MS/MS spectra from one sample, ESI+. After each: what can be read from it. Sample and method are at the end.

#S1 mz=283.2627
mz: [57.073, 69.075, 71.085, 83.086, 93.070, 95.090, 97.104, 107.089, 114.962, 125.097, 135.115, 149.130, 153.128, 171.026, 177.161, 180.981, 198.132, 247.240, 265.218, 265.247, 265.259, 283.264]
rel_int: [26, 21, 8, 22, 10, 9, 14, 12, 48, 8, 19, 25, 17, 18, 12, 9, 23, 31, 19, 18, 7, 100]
C18H35O2+; most likely C18H34O2 as [M+H]+. No structure assigned. RT 184 s.

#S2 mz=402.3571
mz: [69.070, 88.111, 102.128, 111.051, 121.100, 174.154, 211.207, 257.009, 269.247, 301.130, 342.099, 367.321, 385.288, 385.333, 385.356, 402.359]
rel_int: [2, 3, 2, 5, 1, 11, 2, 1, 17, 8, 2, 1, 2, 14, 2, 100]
Best ion formula, uncertain: C23H48NO4+. Estimated probability 0.80. RT 184 s.
Annotated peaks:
- 69.070 = C5H9+
- 88.111 = C5H14N+
- 102.128 = C6H16N+
- 211.207 = C14H27O+
- 269.247 = C17H33O2+
- 367.321 = C23H43O3+ (loss of H2O + NH3)
- 385.333 = C23H45O4+ (loss of NH3)
- 402.359 = C23H48NO4+ precursor
Candidates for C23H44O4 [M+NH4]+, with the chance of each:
- 22-methoxy-22-oxodocosanoic acid, COC(=O)CCCCCCCCCCCCCCCCCCCCC(=O)O 0.13
- diethyl 2-hexadecylpropanedioate, CCCCCCCCCCCCCCCCC(C(=O)OCC)C(=O)OCC 0.03
- Tricosanedioic acid, O=C(O)CCCCCCCCCCCCCCCCCCCCCC(=O)O 0.03
- not listed 0.81

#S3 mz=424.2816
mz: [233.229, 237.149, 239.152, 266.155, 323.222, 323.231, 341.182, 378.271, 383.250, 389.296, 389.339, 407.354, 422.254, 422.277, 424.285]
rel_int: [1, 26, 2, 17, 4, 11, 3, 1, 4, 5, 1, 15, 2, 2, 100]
Best ion formula, uncertain: C27H38NO3+. A better scan would help confirm this. Estimated probability 0.69. RT 184 s.
Annotated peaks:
- 237.149 = C14H21O3+
- 266.155 = C18H20NO+
- 424.285 = C27H38NO3+ precursor

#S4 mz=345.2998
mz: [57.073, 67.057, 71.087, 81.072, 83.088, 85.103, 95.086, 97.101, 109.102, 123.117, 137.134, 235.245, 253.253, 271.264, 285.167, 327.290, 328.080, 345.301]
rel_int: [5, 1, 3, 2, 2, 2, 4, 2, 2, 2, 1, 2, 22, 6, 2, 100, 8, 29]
Tentatively the lipid MG 17:0 (C20H40O4, [M+H]+). Estimated probability 0.62. RT 189 s.
Annotated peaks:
- 95.086 = C7H11+
- 253.253 = C17H33O+ (loss of C3H8O3)
- 271.264 = C17H35O2+ (loss of C3H6O2)
- 327.290 = C20H39O3+ (loss of H2O)
- 345.301 = C20H41O4+ precursor

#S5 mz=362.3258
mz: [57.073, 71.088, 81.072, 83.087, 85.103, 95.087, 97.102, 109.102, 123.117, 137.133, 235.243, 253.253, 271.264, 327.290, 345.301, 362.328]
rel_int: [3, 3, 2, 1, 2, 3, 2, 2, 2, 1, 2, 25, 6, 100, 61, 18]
Likely the lipid MG 17:0 (C20H40O4, [M+NH4]+). Estimated probability 0.83. RT 189 s.
Annotated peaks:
- 253.253 = C17H33O+
- 271.264 = C17H35O2+ (loss of C3H9NO2)
- 327.290 = C20H39O3+ (loss of H2O + NH3)
- 345.301 = C20H41O4+ (loss of NH3)
- 362.328 = C20H44NO4+ precursor

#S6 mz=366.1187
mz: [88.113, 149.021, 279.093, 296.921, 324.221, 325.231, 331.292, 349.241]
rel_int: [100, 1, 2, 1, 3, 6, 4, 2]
By mass alone: 88.113 C5H14N+. Formula candidates: C12H25NNaO8S+ (score 0.35, explains 60%). RT 192 s.

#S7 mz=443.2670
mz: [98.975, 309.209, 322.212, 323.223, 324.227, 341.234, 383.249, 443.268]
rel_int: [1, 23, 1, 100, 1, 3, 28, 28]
Neutral losses: C2H4O2 to 383.249. Formula candidates: C21H39N4O4S+ (score 0.19, explains 100%). RT 195 s.

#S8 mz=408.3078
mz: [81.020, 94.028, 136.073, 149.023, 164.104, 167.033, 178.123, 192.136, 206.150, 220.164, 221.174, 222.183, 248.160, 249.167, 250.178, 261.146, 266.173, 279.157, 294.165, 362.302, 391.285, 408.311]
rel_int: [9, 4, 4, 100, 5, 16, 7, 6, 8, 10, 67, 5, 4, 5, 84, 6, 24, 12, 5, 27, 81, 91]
C24H42NO4+; most likely C24H38O4 as [M+NH4]+. No structure assigned. Likely class: Benzene and substituted derivatives. Estimated probability 0.84. RT 197 s.
Annotated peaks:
- 149.023 = C8H5O3+
- 178.123 = C11H16NO+
- 221.174 = C11H25O4+
- 391.285 = C24H39O4+ (loss of NH3)
- 408.311 = C24H42NO4+ precursor
Candidates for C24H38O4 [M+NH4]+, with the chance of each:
- Bis(2-ethylhexyl) terephthalate, CCCCC(CC)COC(=O)c1ccc(C(=O)OCC(CC)CCCC)cc1 0.30
- bis(2-ethylhexyl) benzene-1,3-dicarboxylate, CCCCC(CC)COC(=O)c1cccc(C(=O)OCC(CC)CCCC)c1 0.09
- dioctyl benzene-1,4-dicarboxylate, CCCCCCCCOC(=O)c1ccc(C(=O)OCCCCCCCC)cc1 0.06
- bis(6-methylheptyl) benzene-1,3-dicarboxylate, CC(C)CCCCCOC(=O)c1cccc(C(=O)OCCCCCC(C)C)c1 0.04
- dioctyl benzene-1,3-dicarboxylate, CCCCCCCCOC(=O)c1cccc(C(=O)OCCCCCCCC)c1 0.04
- not listed 0.47

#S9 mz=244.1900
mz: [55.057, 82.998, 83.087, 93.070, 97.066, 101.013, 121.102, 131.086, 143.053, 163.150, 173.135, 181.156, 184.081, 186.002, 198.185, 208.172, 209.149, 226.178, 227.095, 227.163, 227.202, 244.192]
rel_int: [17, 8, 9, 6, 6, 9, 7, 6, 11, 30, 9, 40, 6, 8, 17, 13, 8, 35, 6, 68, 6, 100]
Composition C13H26NO3+; not identified further. A better scan would help confirm this. RT 199 s.

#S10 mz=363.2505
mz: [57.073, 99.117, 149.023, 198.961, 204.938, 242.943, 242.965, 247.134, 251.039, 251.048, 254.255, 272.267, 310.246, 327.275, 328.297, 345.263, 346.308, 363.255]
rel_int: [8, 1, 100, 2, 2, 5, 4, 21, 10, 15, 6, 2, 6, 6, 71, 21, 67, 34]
[M+H]+ of C22H34O4; probably Diheptyl phthalate, CCCCCCCOC(=O)c1ccccc1C(=O)OCCCCCCC or a near isomer. RT 201 s.

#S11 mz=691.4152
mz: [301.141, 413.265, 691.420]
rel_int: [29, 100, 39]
Composition C40H60NaO8+; not identified further. A better scan would help confirm this. Estimated probability 0.92. RT 203 s.
Annotated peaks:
- 301.141 = C16H22NaO4+
- 413.265 = C24H38NaO4+
- 691.420 = C40H60NaO8+ precursor

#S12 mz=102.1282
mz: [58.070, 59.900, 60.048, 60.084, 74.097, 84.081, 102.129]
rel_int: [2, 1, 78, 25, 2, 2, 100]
Best ion formula, uncertain: C6H16N+. RT 204 s.

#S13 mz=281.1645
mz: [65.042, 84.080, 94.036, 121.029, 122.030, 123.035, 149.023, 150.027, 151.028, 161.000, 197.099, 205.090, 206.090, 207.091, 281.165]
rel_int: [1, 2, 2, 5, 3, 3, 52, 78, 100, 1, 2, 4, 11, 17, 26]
Best ion formula, uncertain: C16H23O4+. What was isolated is the M+2 isotope of that ion. RT 204 s.

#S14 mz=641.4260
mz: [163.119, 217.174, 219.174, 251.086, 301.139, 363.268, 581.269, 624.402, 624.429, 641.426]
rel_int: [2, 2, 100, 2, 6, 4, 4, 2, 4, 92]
Formula candidates: C36H57N4O6+ (score 0.38, explains 86%). RT 206 s.

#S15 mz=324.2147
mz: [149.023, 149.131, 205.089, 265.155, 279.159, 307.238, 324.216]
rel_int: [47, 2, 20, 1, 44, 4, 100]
Composition C18H30NO4+; not identified further. A better scan would help confirm this. Estimated probability 0.95. RT 207 s.
Annotated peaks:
- 149.023 = C8H5O3+
- 279.159 = C16H23O4+ (loss of C2H7N)
- 324.216 = C18H30NO4+ precursor

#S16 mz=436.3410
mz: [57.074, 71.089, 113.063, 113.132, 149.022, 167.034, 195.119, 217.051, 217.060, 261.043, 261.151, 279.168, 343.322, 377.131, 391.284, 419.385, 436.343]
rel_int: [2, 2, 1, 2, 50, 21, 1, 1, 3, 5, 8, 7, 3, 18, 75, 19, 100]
Best ion formula, uncertain: C26H46NO4+. A better scan would help confirm this. Estimated probability 0.83. RT 207 s.
Annotated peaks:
- 167.034 = C8H7O4+
- 391.284 = C24H39O4+ (loss of C2H7N)
- 436.343 = C26H46NO4+ precursor
Candidates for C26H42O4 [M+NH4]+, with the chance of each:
- Diisononyl phthalate, CC(C)CCCCCCOC(=O)c1ccccc1C(=O)OCCCCCCC(C)C 0.28
- Dinonyl phthalate, CCCCCCCCCOC(=O)c1ccccc1C(=O)OCCCCCCCCC 0.07
- 2-octadecoxycarbonylbenzoic acid, CCCCCCCCCCCCCCCCCCOC(=O)c1ccccc1C(=O)O 0.07
- Octyl decyl phthalate, CCCCCCCCCCOC(=O)c1ccccc1C(=O)OCCCCCCCC 0.05
- not listed 0.53

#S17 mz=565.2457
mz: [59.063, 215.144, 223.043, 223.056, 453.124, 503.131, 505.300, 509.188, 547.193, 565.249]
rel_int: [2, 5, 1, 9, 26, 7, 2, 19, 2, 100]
Formula candidates: C25H41O14+ (score 0.13, explains 64%). RT 207 s.

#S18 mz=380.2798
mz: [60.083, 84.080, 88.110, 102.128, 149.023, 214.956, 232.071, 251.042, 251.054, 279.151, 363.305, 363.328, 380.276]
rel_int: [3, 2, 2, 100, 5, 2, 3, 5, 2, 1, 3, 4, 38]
Formula candidates: C22H38NO4+ (score 0.73, explains 48%). Top candidate: [M+H]+ of C22H37NO4. Assuming C22H38NO4+: main product ions: 149.023 C8H5O3+, 102.128 C6H16N+. RT 209 s.

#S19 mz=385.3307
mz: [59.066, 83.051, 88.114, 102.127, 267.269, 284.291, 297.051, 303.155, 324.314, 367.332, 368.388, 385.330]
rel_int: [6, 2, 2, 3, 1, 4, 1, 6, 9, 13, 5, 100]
Best ion formula, uncertain: C23H45O4+. Another ion of the same compound would help confirm this. RT 210 s.

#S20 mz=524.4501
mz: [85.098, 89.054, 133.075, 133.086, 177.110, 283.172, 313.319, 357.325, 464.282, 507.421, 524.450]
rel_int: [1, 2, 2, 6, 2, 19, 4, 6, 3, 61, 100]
Best ion formula, uncertain: C28H62NO7+. A better scan would help confirm this. RT 211 s.

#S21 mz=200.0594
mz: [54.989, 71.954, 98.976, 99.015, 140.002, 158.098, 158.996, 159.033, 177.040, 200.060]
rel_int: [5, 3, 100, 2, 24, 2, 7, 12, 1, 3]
Likely calcium adduct ion: CaC7H14NO3+. Estimated probability 0.58. RT 212 s.

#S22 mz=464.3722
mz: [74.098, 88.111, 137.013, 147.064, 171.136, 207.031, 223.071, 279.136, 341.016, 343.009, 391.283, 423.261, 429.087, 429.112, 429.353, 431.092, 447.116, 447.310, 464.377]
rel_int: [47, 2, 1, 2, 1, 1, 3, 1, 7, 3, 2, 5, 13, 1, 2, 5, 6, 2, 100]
Best ion formula, uncertain: C28H50NO4+. A better scan would help confirm this. RT 212 s.

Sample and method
Source: Mus musculus
Time: 16 weeks of age
Material: dorsal root ganglia
Strain: C57BL/6
Treatment: control diet
Project: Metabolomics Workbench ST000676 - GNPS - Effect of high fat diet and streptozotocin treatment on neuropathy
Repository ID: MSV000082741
